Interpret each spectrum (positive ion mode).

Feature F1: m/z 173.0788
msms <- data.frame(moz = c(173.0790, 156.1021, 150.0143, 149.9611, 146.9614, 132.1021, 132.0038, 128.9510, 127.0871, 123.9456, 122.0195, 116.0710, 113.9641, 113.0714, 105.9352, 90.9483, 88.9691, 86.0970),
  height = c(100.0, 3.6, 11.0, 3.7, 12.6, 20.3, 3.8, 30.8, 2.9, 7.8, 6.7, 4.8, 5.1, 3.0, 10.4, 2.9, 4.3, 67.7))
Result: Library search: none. No formula scored well. Low-mass fragments fit 116.0710 C5H10NO2+. tR 0.3 min.

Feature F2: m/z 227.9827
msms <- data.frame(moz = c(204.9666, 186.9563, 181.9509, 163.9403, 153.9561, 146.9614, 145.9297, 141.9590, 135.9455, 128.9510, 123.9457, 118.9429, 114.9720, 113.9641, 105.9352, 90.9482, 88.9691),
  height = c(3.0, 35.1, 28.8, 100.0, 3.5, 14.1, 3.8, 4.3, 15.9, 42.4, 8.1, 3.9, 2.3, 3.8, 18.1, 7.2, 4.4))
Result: Reads as inorganic or metal-containing ion. Confidence 0.80. tR 1.0 min.

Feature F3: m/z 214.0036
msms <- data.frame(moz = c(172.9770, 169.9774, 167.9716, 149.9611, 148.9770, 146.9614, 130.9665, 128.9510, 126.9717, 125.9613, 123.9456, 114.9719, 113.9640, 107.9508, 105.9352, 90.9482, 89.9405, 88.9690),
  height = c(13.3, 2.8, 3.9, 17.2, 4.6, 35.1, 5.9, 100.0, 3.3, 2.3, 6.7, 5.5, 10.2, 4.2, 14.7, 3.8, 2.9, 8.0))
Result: Reads as inorganic or metal-containing ion. Confidence 0.80. tR 0.5 min.

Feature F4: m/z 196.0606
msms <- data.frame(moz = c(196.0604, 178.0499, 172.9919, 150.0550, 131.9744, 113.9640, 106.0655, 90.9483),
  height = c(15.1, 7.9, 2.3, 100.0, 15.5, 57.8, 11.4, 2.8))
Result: Tentatively 4-(carboxymethylamino)benzoic acid, O=C(O)CNc1ccc(C(=O)O)cc1 (C9H9NO4, [M+H]+). Confidence 0.54. tR 0.4 min.
Chance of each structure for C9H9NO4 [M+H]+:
4-(carboxymethylamino)benzoic acid, O=C(O)CNc1ccc(C(=O)O)cc1: 0.54
O=C(O)CNc1ccccc1C(=O)O: 0.06
something else: 0.40
Fragment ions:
m/z 106.0655 C7H8N+ loss of C2H2O4
m/z 150.0550 C8H8NO2+ loss of CH2O2
m/z 178.0499 C9H8NO3+ loss of H2O
m/z 196.0604 C9H10NO4+ (precursor)

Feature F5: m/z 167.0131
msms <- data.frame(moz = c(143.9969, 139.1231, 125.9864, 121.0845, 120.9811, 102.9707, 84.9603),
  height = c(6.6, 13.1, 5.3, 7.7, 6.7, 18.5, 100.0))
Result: Reads as inorganic or metal-containing ion. Confidence 0.80. tR 0.3 min.

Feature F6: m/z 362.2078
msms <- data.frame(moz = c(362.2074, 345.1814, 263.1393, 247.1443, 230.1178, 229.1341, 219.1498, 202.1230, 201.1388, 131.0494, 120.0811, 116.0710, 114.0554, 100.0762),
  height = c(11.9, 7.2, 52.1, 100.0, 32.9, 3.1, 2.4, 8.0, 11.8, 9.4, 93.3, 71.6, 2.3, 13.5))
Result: Tentatively Val-Phe-Pro, CC(C)C(N)C(=O)NC(Cc1ccccc1)C(=O)N1CCCC1C(=O)O or a related isomer (C19H27N3O4, [M+H]+). Confidence 0.52. tR 0.4 min.
Fragment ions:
m/z 100.0762 C5H10NO+
m/z 116.0710 C5H10NO2+
m/z 120.0811 C8H10N+
m/z 131.0494 C9H7O+
m/z 201.1388 C13H17N2+
m/z 202.1230 C13H16NO+
m/z 230.1178 C14H16NO2+
m/z 247.1443 C14H19N2O2+
m/z 263.1393 C14H19N2O3+ loss of C5H9NO
m/z 345.1814 C19H25N2O4+ loss of NH3
m/z 362.2074 C19H28N3O4+ (precursor)

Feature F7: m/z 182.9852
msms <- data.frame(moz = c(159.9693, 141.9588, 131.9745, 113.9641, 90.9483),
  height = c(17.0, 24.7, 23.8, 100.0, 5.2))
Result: Reads as inorganic or metal-containing ion. Confidence 0.80. tR 1.3 min.

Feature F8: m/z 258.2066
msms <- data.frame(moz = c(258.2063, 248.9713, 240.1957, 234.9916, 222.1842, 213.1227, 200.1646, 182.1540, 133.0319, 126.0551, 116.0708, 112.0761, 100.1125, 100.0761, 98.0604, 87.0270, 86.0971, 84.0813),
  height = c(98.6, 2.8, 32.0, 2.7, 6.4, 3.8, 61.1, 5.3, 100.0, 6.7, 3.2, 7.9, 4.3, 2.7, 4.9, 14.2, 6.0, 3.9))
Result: Best ion formula, uncertain: C14H28NO3+. tR 0.4 min.

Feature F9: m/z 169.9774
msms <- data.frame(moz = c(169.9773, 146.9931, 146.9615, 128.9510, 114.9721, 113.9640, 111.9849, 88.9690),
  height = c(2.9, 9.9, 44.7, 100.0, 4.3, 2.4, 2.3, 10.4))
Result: Reads as inorganic or metal-containing ion. Confidence 0.80. tR 0.6 min.

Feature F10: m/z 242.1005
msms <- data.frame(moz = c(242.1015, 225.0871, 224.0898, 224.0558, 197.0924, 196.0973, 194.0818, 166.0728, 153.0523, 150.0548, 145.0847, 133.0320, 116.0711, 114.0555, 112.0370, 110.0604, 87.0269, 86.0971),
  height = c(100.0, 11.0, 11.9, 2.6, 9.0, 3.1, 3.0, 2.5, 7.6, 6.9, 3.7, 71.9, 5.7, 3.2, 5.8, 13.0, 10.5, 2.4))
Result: The ion is C9H17NNaO5+. This ion alone may not settle the call. tR 0.4 min.

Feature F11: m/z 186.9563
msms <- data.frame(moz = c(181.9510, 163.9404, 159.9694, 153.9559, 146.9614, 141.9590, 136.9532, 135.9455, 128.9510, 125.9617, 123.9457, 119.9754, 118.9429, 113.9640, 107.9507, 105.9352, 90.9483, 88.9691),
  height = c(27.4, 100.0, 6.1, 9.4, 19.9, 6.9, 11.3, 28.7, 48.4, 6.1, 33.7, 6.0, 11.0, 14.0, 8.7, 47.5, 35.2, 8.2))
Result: Reads as inorganic or metal-containing ion. Confidence 0.80. tR 0.8 min.

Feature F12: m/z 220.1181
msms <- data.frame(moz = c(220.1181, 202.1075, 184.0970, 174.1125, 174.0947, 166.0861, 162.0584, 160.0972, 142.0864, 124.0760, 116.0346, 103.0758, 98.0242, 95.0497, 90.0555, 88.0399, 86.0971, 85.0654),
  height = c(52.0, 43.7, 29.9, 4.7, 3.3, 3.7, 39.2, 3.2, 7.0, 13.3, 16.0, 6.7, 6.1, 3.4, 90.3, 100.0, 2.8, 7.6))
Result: Tentatively pantothenic acid, CC(C)(CO)C(O)C(=O)NCCC(=O)O (C9H17NO5, [M+H]+). Likely class: Organooxygen compounds. Confidence 0.65. tR 0.4 min.
Chance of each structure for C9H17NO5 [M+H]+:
pantothenic acid, CC(C)(CO)C(O)C(=O)NCCC(=O)O: 0.65
something else: 0.35
Fragment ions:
m/z 85.0654 C5H9O+
m/z 88.0399 C3H6NO2+
m/z 90.0555 C3H8NO2+
m/z 98.0242 C4H4NO2+
m/z 103.0758 C5H11O2+
m/z 116.0346 C4H6NO3+
m/z 124.0760 C7H10NO+ loss of C2H8O4
m/z 142.0864 C7H12NO2+ loss of C2H6O3
m/z 174.1125 C8H16NO3+ loss of CH2O2
m/z 184.0970 C9H14NO3+ loss of 2 H2O
m/z 202.1075 C9H16NO4+ loss of H2O
m/z 220.1181 C9H18NO5+ (precursor)

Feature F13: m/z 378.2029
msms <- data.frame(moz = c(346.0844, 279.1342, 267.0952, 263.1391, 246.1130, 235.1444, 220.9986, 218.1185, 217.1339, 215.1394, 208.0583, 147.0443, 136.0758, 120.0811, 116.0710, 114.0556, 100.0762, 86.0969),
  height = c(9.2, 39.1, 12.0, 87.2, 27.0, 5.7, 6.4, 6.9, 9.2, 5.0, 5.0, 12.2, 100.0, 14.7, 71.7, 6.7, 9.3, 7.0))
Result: Tentatively Val-Tyr-Pro, CC(C)C(N)C(=O)NC(Cc1ccc(O)cc1)C(=O)N1CCCC1C(=O)O or a related isomer (C19H27N3O5, [M+H]+). Confidence 0.52. tR 0.3 min.
Chance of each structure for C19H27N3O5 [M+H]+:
Val-Tyr-Pro, CC(C)C(N)C(=O)NC(Cc1ccc(O)cc1)C(=O)N1CCCC1C(=O)O: 0.13
NCCCCC(=O)NC(Cc1ccc(O)cc1)C(=O)N1CCCC1C(=O)O (in silico): 0.11
Tyr-Val-Pro, CC(C)C(NC(=O)C(N)Cc1ccc(O)cc1)C(=O)N1CCCC1C(=O)O: 0.07
something else: 0.69
Fragment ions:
m/z 86.0969 C5H12N+
m/z 100.0762 C5H10NO+
m/z 114.0556 C5H8NO2+
m/z 116.0710 C5H10NO2+
m/z 120.0811 C8H10N+
m/z 136.0758 C8H10NO+
m/z 147.0443 C9H7O2+
m/z 215.1394 C10H19N2O3+
m/z 217.1339 C13H17N2O+
m/z 218.1185 C13H16NO2+
m/z 235.1444 C13H19N2O2+
m/z 246.1130 C14H16NO3+
m/z 263.1391 C14H19N2O3+
m/z 279.1342 C14H19N2O4+ loss of C5H9NO

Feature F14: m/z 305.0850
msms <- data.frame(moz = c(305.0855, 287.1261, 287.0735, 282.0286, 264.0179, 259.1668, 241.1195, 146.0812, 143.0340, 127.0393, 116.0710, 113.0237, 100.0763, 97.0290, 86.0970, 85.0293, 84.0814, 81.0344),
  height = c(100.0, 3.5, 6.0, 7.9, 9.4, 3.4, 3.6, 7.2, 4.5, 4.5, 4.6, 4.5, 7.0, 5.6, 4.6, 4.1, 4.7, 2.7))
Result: Best ion formula, uncertain: C11H14N4NaO5+. The call may need more than this one scan. Confidence 0.63. tR 0.4 min.
Fragment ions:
m/z 81.0344 C5H5O+
m/z 84.0814 C5H10N+
m/z 85.0293 C4H5O2+
m/z 86.0970 C5H12N+
m/z 97.0290 C5H5O2+
m/z 100.0763 C5H10NO+
m/z 113.0237 C5H5O3+
m/z 116.0710 C5H10NO2+
m/z 127.0393 C6H7O3+
m/z 146.0812 C6H12NO3+
m/z 305.0855 C11H14N4NaO5+ (precursor)

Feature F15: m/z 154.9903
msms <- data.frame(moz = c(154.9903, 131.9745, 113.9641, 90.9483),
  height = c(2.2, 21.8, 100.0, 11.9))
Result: Reads as inorganic or metal-containing ion. Confidence 0.80. tR 0.7 min.

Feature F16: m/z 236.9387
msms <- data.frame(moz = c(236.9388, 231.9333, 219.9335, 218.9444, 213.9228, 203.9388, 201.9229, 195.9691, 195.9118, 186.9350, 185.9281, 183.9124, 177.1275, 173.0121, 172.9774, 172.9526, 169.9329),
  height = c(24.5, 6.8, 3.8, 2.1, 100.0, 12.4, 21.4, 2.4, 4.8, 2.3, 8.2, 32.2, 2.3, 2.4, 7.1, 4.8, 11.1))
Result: Reads as inorganic or metal-containing ion. Confidence 0.80. tR 0.8 min.

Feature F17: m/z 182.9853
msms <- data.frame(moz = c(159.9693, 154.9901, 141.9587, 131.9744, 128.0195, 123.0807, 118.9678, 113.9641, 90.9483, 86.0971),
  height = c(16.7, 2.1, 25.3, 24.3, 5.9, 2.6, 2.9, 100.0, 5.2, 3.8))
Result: Reads as inorganic or metal-containing ion. Confidence 0.80. tR 0.4 min.

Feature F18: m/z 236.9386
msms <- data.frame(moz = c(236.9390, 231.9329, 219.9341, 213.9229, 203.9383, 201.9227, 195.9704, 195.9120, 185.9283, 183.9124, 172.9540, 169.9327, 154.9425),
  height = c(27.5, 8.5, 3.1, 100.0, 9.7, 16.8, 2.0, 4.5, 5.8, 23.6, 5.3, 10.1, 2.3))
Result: Reads as inorganic or metal-containing ion. Confidence 0.80. tR 1.3 min.

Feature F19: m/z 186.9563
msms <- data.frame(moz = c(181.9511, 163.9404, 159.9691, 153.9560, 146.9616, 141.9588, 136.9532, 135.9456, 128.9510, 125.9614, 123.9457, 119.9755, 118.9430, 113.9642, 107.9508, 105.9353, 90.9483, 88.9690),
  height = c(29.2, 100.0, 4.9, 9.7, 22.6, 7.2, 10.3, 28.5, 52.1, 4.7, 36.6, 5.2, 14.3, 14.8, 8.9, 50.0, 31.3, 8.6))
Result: Reads as inorganic or metal-containing ion. Confidence 0.80. tR 1.3 min.

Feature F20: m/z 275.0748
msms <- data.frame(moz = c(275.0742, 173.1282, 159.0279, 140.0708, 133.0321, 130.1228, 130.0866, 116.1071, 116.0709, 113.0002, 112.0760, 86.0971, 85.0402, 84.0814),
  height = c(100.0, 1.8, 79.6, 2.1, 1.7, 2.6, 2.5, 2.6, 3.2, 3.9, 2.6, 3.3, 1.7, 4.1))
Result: Tentatively Deoxyinosine, O=c1[nH]cnc2c1ncn2C1CC(O)C(CO)O1 (C10H12N4O4, [M+Na]+). Confidence 0.58. tR 0.4 min.
Chance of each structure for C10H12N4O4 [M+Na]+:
Deoxyinosine, O=c1[nH]cnc2c1ncn2C1CC(O)C(CO)O1: 0.58
something else: 0.42
Fragment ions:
m/z 84.0814 C5H10N+
m/z 159.0279 C5H4N4NaO+
m/z 275.0742 C10H12N4NaO4+ (precursor)

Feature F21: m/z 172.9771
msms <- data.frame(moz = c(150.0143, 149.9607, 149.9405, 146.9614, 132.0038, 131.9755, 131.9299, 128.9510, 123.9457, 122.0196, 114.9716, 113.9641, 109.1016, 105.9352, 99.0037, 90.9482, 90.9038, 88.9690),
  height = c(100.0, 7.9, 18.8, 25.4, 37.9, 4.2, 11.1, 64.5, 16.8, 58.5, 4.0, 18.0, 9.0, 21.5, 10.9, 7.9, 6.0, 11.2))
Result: Reads as inorganic or metal-containing ion. Confidence 0.80. tR 0.7 min.

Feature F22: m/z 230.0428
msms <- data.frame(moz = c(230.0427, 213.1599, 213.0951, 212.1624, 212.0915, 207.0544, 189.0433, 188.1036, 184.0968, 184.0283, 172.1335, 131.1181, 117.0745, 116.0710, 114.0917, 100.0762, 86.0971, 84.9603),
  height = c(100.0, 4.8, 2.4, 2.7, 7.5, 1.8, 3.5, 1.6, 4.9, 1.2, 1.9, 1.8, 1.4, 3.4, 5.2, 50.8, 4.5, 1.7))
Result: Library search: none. No formula scored well. Low-mass fragments fit 116.0710 C5H10NO2+. tR 0.3 min.

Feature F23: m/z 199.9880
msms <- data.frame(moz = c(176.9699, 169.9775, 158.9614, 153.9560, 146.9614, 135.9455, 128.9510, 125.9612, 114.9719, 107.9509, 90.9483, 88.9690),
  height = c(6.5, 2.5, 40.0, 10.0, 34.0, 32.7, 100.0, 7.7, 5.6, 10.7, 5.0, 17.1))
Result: Reads as inorganic or metal-containing ion. Confidence 0.80. tR 1.0 min.

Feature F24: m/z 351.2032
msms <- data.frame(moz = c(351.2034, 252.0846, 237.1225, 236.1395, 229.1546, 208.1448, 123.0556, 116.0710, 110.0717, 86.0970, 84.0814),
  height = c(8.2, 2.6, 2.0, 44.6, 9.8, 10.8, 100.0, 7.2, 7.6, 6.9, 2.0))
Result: Ion C17H27N4O4+, likely [M+H]+ of C17H26N4O4; structure open. Likely class: Carboxylic acids and derivatives. Confidence 0.79. tR 0.4 min.
Fragment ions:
m/z 86.0970 C5H12N+
m/z 110.0717 C5H8N3+
m/z 116.0710 C5H10NO2+
m/z 123.0556 C6H7N2O+
m/z 208.1448 C11H18N3O+
m/z 229.1546 C11H21N2O3+
m/z 236.1395 C12H18N3O2+
m/z 351.2034 C17H27N4O4+ (precursor)

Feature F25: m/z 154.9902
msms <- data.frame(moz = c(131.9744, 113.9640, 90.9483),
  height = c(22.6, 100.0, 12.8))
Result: Reads as inorganic or metal-containing ion. Confidence 0.80. tR 1.0 min.

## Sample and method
Species: Mus musculus
Mass spectrometer: Q Exactive
Study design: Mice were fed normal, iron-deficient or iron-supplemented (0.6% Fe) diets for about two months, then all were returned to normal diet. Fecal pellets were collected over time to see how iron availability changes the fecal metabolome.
Extract: methanol-water (4:1)
Material: feces
Health: healthy
Method: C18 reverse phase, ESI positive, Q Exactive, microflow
Treatment: iron-supplemented diet (0.6% Fe)
Time: day 4
Diet phase: returned to normal diet
Study: 09182020 Mouse diet study microflow
MassIVE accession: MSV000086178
